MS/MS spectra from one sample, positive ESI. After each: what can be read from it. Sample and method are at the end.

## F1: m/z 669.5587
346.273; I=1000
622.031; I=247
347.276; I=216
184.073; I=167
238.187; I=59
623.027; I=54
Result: Tentative composition C40H74N2NaO4+. Eluted at 7.7 min.
Peak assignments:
- 184.073 = C10H11NNaO+
- 346.273 = C20H37NNaO2+

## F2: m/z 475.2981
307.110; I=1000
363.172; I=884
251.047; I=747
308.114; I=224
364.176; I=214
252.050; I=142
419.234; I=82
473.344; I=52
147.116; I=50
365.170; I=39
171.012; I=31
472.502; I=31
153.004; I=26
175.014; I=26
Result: Likely formula C28H43O4P ([M+H]+, ion C28H44O4P+). Likely class: Organic phosphoric acids and derivatives. Eluted at 10.5 min.
Peak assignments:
- 147.116 = C11H15+
- 251.047 = C12H12O4P+
- 307.110 = C16H20O4P+
- 363.172 = C20H28O4P+
- 419.234 = C24H36O4P+ (loss of C4H8)
Structure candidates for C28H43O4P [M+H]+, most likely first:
- bis(2,4-ditert-butylphenyl) hydrogen phosphate, CC(C)(C)c1ccc(OP(=O)(O)Oc2ccc(C(C)(C)C)cc2C(C)(C)C)c(C(C)(C)C)c1 0.30
- bis(2,6-ditert-butylphenyl) hydrogen phosphate, CC(C)(C)c1cccc(C(C)(C)C)c1OP(=O)(O)Oc1c(C(C)(C)C)cccc1C(C)(C)C 0.07
- CC(C)(C)CC(C)(C)c1ccc(OP(=O)(O)Oc2ccc(C(C)(C)CC(C)(C)C)cc2)cc1 0.04
- bis(3,5-ditert-butylphenyl) hydrogen phosphate, CC(C)(C)c1cc(OP(=O)(O)Oc2cc(C(C)(C)C)cc(C(C)(C)C)c2)cc(C(C)(C)C)c1 0.03
- none of these 0.56

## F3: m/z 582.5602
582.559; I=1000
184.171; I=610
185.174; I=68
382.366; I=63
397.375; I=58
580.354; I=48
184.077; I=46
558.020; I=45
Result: Ranked ion formulas (unconfirmed): C40H72NO+, score 0.27. Eluted at 9.1 min.

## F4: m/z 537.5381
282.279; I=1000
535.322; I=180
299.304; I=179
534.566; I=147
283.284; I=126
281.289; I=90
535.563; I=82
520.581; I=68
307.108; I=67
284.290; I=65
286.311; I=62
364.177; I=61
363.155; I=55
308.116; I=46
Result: Ranked ion formulas (unconfirmed): C34H69N2O2+, score 0.09. Eluted at 10.9 min.

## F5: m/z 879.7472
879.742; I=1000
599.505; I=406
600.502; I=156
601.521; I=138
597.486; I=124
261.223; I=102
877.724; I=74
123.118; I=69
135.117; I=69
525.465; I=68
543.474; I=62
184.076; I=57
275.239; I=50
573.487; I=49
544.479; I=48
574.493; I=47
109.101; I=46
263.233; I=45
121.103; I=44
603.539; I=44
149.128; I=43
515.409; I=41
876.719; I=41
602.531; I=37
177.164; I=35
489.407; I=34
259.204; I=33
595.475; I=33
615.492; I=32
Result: Likely formula C57H98O6 ([M+H]+, ion C57H99O6+). Likely class: Glycerolipids. Eluted at 10.2 min.
Peak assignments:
- 109.101 = C8H13+
- 121.103 = C9H13+
- 123.118 = C9H15+
- 135.117 = C10H15+
- 177.164 = C13H21+
- 261.223 = C18H29O+
- 275.239 = C19H31O+
- 515.409 = C33H55O4+
- 573.487 = C37H65O4+
- 595.475 = C39H63O4+
- 599.505 = C39H67O4+
- 601.521 = C39H69O4+
- 603.539 = C39H71O4+
- 879.742 = C57H99O6+ precursor

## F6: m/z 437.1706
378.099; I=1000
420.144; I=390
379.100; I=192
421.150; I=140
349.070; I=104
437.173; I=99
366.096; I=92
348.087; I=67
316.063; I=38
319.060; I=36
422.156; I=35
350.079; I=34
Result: Mass differences fit NH3 to 420.144, C3H9N to 378.099. Ranked ion formulas (unconfirmed): C16H29N4O8S+, score 0.43. Eluted at 4.2 min.

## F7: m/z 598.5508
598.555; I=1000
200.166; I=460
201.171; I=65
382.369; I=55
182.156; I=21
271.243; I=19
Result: Tentative composition C35H72N3O4+. Eluted at 8.7 min.
Peak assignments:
- 200.166 = C11H22NO2+
- 271.243 = C20H31+
- 382.369 = C24H48NO2+
- 598.555 = C35H72N3O4+ precursor

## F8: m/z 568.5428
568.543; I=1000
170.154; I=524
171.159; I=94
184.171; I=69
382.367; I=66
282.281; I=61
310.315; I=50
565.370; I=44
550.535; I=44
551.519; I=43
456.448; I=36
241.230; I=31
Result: Ranked ion formulas (unconfirmed): C34H70N3O3+, score 0.82. Top candidate: [M+H]+ of C34H69N3O3. Under C34H70N3O3+: fragments: 551.519 C34H67N2O3+, 550.535 C34H68N3O2+, 282.281 C18H36NO+, 184.171 C11H22NO+, 170.154 C10H20NO+. Eluted at 8.8 min.

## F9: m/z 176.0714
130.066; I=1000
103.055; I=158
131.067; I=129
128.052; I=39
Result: [M+H]+ of C10H9NO2, probably Indole-3-acetic acid, O=C(O)Cc1c[nH]c2ccccc12. Likely class: Indoles and derivatives. Eluted at 3.9 min.
Peak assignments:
- 103.055 = C8H7+ (loss of C2H3NO2)
- 130.066 = C9H8N+ indolylmethyl (quinolinium)
Structure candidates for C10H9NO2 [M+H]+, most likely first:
- Indole-3-acetic acid, O=C(O)Cc1c[nH]c2ccccc12 0.71
- none of these 0.29

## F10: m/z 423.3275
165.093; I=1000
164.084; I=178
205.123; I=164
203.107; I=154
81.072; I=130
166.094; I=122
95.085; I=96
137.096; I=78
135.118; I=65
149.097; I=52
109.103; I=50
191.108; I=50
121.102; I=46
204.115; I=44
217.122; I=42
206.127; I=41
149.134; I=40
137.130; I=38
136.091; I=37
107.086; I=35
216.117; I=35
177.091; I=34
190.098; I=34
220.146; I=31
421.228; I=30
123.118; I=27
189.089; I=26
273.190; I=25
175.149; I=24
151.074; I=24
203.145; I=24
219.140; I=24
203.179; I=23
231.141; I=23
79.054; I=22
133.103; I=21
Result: Small ions: 149.097 C10H13O+, 95.085 C7H11+. Eluted at 10.1 min.

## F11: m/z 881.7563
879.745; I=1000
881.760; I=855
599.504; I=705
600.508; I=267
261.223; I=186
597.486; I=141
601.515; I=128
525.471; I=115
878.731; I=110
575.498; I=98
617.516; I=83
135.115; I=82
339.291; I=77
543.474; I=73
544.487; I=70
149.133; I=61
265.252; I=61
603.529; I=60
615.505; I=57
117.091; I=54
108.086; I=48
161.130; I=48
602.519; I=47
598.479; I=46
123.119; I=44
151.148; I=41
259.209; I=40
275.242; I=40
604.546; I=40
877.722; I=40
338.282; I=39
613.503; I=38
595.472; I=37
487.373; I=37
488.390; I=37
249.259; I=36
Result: Tentative composition C57H99O6+. Eluted at 10.8 min.

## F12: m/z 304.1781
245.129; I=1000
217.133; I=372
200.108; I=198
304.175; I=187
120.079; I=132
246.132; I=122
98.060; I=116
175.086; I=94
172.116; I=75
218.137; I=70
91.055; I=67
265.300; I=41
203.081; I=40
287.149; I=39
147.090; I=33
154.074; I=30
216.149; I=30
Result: Likely N=C(N)NCCCC1NC(=O)C(Cc2ccccc2)NC1=O or a close isomer (C15H21N5O2, [M+H]+). Likely class: Carboxylic acids and derivatives. Eluted at 0.9 min.
Peak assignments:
- 91.055 = C7H7+
- 98.060 = C5H8NO+
- 200.108 = C13H14NO+
- 245.129 = C14H17N2O2+ (loss of CH5N3)
- 304.175 = C15H22N5O2+ precursor
Structure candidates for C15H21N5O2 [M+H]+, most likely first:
- N=C(N)NCCCC1NC(=O)C(Cc2ccccc2)NC1=O 0.79
- none of these 0.21

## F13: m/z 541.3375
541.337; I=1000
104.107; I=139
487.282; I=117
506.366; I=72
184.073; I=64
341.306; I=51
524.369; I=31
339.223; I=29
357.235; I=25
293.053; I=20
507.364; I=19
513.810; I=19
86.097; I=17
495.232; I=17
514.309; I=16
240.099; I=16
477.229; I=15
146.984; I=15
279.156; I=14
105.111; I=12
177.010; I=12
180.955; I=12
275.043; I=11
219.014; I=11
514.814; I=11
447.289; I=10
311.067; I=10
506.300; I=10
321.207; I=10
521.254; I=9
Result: Small ions: 104.107 C5H14NO+, 86.097 C5H12N+. Eluted at 7.6 min.

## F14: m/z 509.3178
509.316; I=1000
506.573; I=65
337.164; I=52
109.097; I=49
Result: Composition C30H47NaO3P+; not identified further. This ion alone may not settle the call. Eluted at 10.0 min.

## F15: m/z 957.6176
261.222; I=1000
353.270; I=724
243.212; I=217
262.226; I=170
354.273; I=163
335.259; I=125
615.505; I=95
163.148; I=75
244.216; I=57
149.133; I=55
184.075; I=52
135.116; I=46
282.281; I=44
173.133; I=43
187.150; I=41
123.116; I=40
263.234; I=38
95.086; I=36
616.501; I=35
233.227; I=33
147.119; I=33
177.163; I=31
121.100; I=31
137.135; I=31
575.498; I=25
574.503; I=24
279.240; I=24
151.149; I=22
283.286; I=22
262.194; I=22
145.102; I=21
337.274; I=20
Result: Small ions: 163.148 C12H19+, 149.133 C11H17+. Eluted at 9.6 min.

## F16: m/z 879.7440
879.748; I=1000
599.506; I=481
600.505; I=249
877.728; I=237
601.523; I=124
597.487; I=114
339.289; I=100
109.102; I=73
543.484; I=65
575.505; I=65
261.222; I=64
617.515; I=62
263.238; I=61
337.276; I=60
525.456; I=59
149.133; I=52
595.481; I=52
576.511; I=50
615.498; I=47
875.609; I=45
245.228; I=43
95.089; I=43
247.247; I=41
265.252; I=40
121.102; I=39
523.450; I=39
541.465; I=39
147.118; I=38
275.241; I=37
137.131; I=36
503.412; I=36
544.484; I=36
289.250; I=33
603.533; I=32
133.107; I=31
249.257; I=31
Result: Tentative composition C57H99O6+. Eluted at 10.8 min.
Peak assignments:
- 109.102 = C8H13+
- 121.102 = C9H13+
- 147.118 = C11H15+
- 149.133 = C11H17+
- 245.228 = C18H29+
- 261.222 = C18H29O+
- 263.238 = C18H31O+
- 337.276 = C21H37O3+
- 339.289 = C21H39O3+
- 503.412 = C32H55O4+
- 525.456 = C32H61O5+
- 541.465 = C36H61O3+
- 575.505 = C37H67O4+
- 576.511 = C37H68O4+•
- 597.487 = C39H65O4+
- 599.506 = C39H67O4+
- 601.523 = C39H69O4+
- 615.498 = C39H67O5+
- 617.515 = C39H69O5+
- 879.748 = C57H99O6+ precursor

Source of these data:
Source given for the study: food metagenome
Mass spectrometer: maXis
Material: mixed brown rice
Extract: ethanol
Method: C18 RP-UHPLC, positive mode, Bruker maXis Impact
Food type: Rice_brown_cooked_fat_not_added_in_cooking
Setting: food
Study: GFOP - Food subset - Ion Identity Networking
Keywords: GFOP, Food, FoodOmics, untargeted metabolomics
